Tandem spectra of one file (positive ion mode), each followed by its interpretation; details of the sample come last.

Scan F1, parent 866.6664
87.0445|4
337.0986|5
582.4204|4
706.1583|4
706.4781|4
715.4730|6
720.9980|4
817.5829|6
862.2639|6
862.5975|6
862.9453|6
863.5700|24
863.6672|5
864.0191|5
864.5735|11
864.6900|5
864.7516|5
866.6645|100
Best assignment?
Small ions: 87.0445 C4H7O2+. No confident formula. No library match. It comes off at 10.6 min.

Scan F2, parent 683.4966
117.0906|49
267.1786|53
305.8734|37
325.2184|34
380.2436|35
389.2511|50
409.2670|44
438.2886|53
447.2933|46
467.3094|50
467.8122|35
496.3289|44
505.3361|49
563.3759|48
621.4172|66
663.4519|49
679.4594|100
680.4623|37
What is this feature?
No confident formula. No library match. It comes off at 10.3 min.

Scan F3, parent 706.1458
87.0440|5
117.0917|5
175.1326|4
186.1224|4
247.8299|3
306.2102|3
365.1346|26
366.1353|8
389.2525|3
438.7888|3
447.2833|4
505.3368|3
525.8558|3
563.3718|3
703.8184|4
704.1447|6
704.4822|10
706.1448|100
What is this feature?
Small ions: 117.0917 C6H13O2+, 87.0440 C4H7O2+. No confident formula. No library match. It comes off at 10.4 min.

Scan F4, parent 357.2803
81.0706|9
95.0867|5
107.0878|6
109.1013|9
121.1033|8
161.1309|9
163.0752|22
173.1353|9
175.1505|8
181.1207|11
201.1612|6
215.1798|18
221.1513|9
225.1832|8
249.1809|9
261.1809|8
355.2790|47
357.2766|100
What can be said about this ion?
Small ions: 109.1013 C8H13+. No confident formula. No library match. It comes off at 10.2 min.

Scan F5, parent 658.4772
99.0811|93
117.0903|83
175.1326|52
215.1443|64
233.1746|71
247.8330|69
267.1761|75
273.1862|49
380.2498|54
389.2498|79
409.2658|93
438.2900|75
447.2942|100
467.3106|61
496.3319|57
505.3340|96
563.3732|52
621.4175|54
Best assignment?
No confident formula. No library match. It comes off at 10.0 min.

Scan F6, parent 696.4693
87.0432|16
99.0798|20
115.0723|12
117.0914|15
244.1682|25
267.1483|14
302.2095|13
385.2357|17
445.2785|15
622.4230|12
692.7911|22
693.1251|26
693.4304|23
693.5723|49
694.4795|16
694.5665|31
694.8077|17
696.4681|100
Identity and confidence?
Small ions: 117.0914 C6H13O2+. No confident formula. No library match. It comes off at 10.4 min.

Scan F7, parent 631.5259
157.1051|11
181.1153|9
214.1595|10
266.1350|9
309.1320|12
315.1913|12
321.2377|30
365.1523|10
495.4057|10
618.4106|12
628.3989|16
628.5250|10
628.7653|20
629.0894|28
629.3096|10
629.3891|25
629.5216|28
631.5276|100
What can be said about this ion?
Tentative composition C38H72NaO5+. A better scan would help confirm this. It comes off at 10.6 min.

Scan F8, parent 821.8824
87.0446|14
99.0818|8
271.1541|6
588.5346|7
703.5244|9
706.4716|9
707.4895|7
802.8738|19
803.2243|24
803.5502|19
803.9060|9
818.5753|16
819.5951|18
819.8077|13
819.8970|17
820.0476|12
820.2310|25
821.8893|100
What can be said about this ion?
Small ions: 87.0446 C4H7O2+. No confident formula. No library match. It comes off at 10.6 min.

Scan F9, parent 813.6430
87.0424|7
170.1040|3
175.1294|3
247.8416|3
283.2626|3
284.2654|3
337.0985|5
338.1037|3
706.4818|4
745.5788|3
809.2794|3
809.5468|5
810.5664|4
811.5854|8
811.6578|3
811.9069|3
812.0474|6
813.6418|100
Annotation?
Neutral losses: C5H8 to 745.5788. Small ions: 170.1040 C6H12N5O+. No confident formula. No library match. It comes off at 10.6 min.

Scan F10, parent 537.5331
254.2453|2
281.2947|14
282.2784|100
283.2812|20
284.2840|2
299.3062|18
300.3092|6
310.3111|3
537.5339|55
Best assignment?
[M+H]+ of C34H68N2O2; a weak lead is N-[2-(hexadecanoylamino)ethyl]hexadecanamide, CCCCCCCCCCCCCCCC(=O)NCCNC(=O)CCCCCCCCCCCCCCC or something close to it. Confidence 0.68. It comes off at 10.5 min.
Possible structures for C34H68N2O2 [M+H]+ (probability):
- N-[2-(hexadecanoylamino)ethyl]hexadecanamide, CCCCCCCCCCCCCCCC(=O)NCCNC(=O)CCCCCCCCCCCCCCC: 0.68
- not listed: 0.32
Peaks:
- 281.2947 C18H37N2+
- 282.2784 C18H36NO+
- 299.3062 C18H39N2O+
- 537.5339 C34H69N2O2+ precursor

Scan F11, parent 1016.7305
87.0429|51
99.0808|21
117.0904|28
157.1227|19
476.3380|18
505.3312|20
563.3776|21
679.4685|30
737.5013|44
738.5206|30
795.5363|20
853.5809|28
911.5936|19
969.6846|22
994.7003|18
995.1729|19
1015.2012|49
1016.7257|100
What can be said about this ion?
Small ions: 157.1227 C9H17O2+, 99.0808 C6H11O+. No confident formula. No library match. It comes off at 10.2 min.

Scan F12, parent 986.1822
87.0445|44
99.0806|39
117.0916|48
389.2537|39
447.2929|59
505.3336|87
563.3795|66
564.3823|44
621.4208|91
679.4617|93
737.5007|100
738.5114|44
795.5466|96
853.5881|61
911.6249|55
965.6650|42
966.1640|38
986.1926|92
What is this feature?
Small ions: 117.0916 C6H13O2+, 99.0806 C6H11O+, 87.0445 C4H7O2+. No confident formula. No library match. It comes off at 10.0 min.

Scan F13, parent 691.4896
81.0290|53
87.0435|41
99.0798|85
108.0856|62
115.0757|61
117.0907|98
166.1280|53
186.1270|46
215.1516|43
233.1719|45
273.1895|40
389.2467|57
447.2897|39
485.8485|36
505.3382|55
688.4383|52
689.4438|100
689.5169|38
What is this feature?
Small ions: 117.0907 C6H13O2+, 115.0757 C6H11O2+. No confident formula. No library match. It comes off at 10.6 min.

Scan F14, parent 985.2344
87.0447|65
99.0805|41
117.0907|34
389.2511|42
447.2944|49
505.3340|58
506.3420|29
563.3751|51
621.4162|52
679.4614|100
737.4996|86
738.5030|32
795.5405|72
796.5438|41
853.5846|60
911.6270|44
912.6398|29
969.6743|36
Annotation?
Small ions: 99.0805 C6H11O+, 87.0447 C4H7O2+. No confident formula. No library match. It comes off at 10.1 min.

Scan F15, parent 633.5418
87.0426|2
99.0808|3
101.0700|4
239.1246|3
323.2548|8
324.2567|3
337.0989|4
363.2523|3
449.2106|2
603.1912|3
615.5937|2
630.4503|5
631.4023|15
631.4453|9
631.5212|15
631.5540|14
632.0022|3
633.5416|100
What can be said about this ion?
Tentative composition C38H74NaO5+. This ion alone may not settle the call. It comes off at 10.6 min.

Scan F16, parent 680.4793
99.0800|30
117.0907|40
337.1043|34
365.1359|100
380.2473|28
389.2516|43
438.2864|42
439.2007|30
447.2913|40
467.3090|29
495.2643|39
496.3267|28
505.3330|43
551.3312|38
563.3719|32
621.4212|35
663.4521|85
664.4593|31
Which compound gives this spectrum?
Tentative composition C42H67NO4P+. A better scan would help confirm this. It comes off at 10.3 min.

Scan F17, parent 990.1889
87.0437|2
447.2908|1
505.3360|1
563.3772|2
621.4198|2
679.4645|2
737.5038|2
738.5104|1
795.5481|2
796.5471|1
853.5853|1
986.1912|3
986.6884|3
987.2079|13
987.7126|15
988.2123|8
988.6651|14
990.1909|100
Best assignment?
Small ions: 87.0437 C4H7O2+. No confident formula. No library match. It comes off at 10.0 min.

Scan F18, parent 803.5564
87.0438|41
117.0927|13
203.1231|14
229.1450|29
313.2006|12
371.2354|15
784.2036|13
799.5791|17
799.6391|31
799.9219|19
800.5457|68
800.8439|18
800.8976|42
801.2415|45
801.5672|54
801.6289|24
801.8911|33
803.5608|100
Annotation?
Small ions: 87.0438 C4H7O2+. No confident formula. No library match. It comes off at 10.1 min.

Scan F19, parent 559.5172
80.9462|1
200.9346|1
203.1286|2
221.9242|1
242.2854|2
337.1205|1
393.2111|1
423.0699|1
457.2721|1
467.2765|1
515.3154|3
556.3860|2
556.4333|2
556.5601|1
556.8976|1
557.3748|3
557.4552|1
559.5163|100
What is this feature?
Tentative composition C34H68N2NaO2+. This ion alone may not settle the call. It comes off at 10.4 min.

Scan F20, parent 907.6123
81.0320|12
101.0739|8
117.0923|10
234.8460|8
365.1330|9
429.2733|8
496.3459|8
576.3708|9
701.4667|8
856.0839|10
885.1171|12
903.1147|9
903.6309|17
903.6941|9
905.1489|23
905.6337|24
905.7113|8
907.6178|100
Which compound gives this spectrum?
No confident formula. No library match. It comes off at 10.2 min.

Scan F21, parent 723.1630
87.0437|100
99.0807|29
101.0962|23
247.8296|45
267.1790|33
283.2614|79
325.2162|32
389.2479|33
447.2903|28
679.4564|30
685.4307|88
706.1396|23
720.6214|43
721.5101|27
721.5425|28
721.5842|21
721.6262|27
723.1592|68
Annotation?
Small ions: 101.0962 C6H13O+, 99.0807 C6H11O+, 87.0437 C4H7O2+. No confident formula. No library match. It comes off at 10.7 min.

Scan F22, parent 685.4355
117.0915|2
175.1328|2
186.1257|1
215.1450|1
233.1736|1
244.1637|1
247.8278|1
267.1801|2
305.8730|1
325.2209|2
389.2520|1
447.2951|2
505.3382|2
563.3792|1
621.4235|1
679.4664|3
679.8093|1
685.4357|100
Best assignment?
Tentative composition C42H63NaO4P+. This ion alone may not settle the call. It comes off at 10.3 min.

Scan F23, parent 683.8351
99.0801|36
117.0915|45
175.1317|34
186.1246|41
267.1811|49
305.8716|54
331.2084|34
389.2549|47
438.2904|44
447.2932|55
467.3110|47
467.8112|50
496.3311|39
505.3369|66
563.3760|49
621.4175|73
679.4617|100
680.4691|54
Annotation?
Small ions: 117.0915 C6H13O2+, 99.0801 C6H11O+. No confident formula. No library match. It comes off at 10.3 min.

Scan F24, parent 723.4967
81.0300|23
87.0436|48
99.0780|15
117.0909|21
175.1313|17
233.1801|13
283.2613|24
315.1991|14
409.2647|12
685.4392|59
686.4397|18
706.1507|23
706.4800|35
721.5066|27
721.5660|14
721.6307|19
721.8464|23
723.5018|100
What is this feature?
Small ions: 117.0909 C6H13O2+, 87.0436 C4H7O2+. No confident formula. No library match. It comes off at 10.7 min.

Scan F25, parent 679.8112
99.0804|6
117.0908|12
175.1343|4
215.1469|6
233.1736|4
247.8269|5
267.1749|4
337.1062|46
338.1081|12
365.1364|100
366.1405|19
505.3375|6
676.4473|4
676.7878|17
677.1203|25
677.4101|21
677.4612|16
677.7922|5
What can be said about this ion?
Small ions: 117.0908 C6H13O2+, 99.0804 C6H11O+. No confident formula. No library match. It comes off at 10.2 min.

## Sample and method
Organism: Homo sapiens
Acquired on: maXis
Preparation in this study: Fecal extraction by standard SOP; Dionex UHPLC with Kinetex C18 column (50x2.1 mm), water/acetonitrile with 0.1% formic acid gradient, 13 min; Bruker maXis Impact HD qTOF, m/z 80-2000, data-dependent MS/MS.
Material: feces
Study: Danone fermentation study
